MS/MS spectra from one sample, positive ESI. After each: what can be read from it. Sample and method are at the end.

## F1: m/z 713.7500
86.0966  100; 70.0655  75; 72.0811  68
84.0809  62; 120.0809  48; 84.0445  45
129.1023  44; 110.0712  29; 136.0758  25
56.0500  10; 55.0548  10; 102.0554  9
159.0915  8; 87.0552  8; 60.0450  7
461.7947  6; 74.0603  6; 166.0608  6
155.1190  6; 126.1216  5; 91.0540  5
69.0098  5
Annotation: By mass alone: 159.0915 C10H11N2+, 136.0758 C8H10NO+, 129.1023 C6H13N2O+, 120.0809 C8H10N+, 110.0712 C5H8N3+, 102.0554 C4H8NO2+, 91.0540 C7H7+, 87.0552 C3H7N2O+, 86.0966 C5H12N+, 84.0809 C5H10N+, 84.0445 C4H6NO+, 74.0603 C3H8NO+, 72.0811 C4H10N+, 70.0655 C4H8N+, 60.0450 C2H6NO+, 56.0500 C3H6N+, 55.0548 C4H7+. Often a marker: 136.0758 (tyrosine immonium), 120.0809 (phenylalanine immonium), 110.0712 (histidine immonium); isomers are possible. Observed at 5.5 min.

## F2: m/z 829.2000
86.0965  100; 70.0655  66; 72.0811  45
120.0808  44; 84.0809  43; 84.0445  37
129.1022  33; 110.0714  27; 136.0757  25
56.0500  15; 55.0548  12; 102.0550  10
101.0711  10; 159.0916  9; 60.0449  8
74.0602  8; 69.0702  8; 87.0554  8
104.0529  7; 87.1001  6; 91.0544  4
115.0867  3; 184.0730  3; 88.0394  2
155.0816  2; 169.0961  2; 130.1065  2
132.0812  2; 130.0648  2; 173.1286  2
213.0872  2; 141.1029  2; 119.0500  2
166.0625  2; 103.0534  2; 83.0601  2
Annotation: By mass alone: 159.0916 C10H11N2+, 136.0757 C8H10NO+, 129.1022 C6H13N2O+, 120.0808 C8H10N+, 110.0714 C5H8N3+, 102.0550 C4H8NO2+, 101.0711 C4H9N2O+, 87.0554 C3H7N2O+, 86.0965 C5H12N+, 84.0809 C5H10N+, 84.0445 C4H6NO+, 74.0602 C3H8NO+, 72.0811 C4H10N+, 70.0655 C4H8N+, 69.0702 C5H9+, 60.0449 C2H6NO+, 56.0500 C3H6N+, 55.0548 C4H7+. Often a marker: 136.0757 (tyrosine immonium), 120.0808 (phenylalanine immonium), 110.0714 (histidine immonium); isomers are possible. Observed at 5.2 min.

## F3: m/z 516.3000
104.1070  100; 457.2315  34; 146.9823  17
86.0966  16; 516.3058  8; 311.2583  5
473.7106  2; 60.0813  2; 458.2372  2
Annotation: By mass alone: 104.1070 C5H14NO+, 86.0966 C5H12N+. Often a marker: 104.1070 (choline), 86.0966 (leucine or isoleucine immonium); isomers are possible. Observed at 5.8 min.

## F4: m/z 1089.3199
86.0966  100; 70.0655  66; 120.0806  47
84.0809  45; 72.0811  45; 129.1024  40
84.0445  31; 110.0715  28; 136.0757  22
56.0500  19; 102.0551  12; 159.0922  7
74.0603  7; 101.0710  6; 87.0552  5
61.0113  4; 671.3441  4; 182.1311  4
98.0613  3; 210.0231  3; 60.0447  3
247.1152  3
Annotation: By mass alone: 159.0922 C10H11N2+, 136.0757 C8H10NO+, 129.1024 C6H13N2O+, 120.0806 C8H10N+, 110.0715 C5H8N3+, 102.0551 C4H8NO2+, 101.0710 C4H9N2O+, 86.0966 C5H12N+, 84.0809 C5H10N+, 84.0445 C4H6NO+, 74.0603 C3H8NO+, 72.0811 C4H10N+, 70.0655 C4H8N+, 56.0500 C3H6N+. Often a marker: 136.0757 (tyrosine immonium), 120.0806 (phenylalanine immonium), 110.0715 (histidine immonium); isomers are possible. Observed at 5.4 min.

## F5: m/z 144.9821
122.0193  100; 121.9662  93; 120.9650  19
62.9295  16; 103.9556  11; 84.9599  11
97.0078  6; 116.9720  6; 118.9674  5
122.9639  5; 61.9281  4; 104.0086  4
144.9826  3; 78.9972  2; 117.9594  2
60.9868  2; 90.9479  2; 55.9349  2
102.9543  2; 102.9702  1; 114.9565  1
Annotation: Likely inorganic or metal-containing ion. Confidence 0.80. Observed at 5.3 min.

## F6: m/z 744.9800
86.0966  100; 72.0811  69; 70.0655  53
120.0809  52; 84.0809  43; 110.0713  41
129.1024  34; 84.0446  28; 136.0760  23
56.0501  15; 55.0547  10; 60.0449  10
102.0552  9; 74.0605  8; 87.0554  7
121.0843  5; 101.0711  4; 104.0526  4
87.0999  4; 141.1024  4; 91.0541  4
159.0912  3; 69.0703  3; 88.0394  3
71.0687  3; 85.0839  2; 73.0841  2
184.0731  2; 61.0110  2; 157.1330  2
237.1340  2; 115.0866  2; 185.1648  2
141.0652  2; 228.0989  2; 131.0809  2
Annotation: By mass alone: 136.0760 C8H10NO+, 129.1024 C6H13N2O+, 120.0809 C8H10N+, 110.0713 C5H8N3+, 102.0552 C4H8NO2+, 87.0554 C3H7N2O+, 86.0966 C5H12N+, 84.0809 C5H10N+, 84.0446 C4H6NO+, 74.0605 C3H8NO+, 72.0811 C4H10N+, 70.0655 C4H8N+, 60.0449 C2H6NO+, 56.0501 C3H6N+, 55.0547 C4H7+. Often a marker: 136.0760 (tyrosine immonium), 120.0809 (phenylalanine immonium), 110.0713 (histidine immonium); isomers are possible. Observed at 5.0 min.

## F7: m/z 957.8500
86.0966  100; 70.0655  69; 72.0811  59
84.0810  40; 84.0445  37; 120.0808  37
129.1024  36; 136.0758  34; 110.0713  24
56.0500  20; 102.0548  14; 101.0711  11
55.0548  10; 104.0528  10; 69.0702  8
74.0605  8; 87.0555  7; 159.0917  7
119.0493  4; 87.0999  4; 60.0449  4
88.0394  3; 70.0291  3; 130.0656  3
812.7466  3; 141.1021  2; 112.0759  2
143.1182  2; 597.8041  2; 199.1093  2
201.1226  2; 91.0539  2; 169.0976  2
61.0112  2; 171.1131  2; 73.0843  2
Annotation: By mass alone: 159.0917 C10H11N2+, 136.0758 C8H10NO+, 129.1024 C6H13N2O+, 120.0808 C8H10N+, 110.0713 C5H8N3+, 102.0548 C4H8NO2+, 101.0711 C4H9N2O+, 87.0555 C3H7N2O+, 86.0966 C5H12N+, 84.0810 C5H10N+, 84.0445 C4H6NO+, 74.0605 C3H8NO+, 72.0811 C4H10N+, 70.0655 C4H8N+, 69.0702 C5H9+, 56.0500 C3H6N+, 55.0548 C4H7+. Often a marker: 136.0758 (tyrosine immonium), 120.0808 (phenylalanine immonium), 110.0713 (histidine immonium); isomers are possible. Observed at 5.3 min.

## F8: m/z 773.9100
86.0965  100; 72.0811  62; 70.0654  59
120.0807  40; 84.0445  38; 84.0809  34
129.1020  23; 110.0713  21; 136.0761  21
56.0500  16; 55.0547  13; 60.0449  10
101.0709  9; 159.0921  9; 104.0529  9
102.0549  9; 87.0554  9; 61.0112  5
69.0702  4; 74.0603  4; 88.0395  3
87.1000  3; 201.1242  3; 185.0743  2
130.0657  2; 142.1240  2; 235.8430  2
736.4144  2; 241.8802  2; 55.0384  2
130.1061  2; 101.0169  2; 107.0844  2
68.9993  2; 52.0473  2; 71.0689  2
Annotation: By mass alone: 159.0921 C10H11N2+, 136.0761 C8H10NO+, 120.0807 C8H10N+, 110.0713 C5H8N3+, 102.0549 C4H8NO2+, 101.0709 C4H9N2O+, 87.0554 C3H7N2O+, 86.0965 C5H12N+, 84.0809 C5H10N+, 84.0445 C4H6NO+, 72.0811 C4H10N+, 70.0654 C4H8N+, 60.0449 C2H6NO+, 56.0500 C3H6N+, 55.0547 C4H7+. Often a marker: 136.0761 (tyrosine immonium), 120.0807 (phenylalanine immonium), 110.0713 (histidine immonium); isomers are possible. Observed at 5.2 min.

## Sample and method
Source: Mus musculus
Instrument: Q Exactive
Preparation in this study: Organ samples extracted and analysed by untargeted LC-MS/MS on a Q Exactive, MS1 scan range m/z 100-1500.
Run details: sex: female; material: brain
Title: ABX 3D Mouse Plates 22-28
Tags: 3DMouse
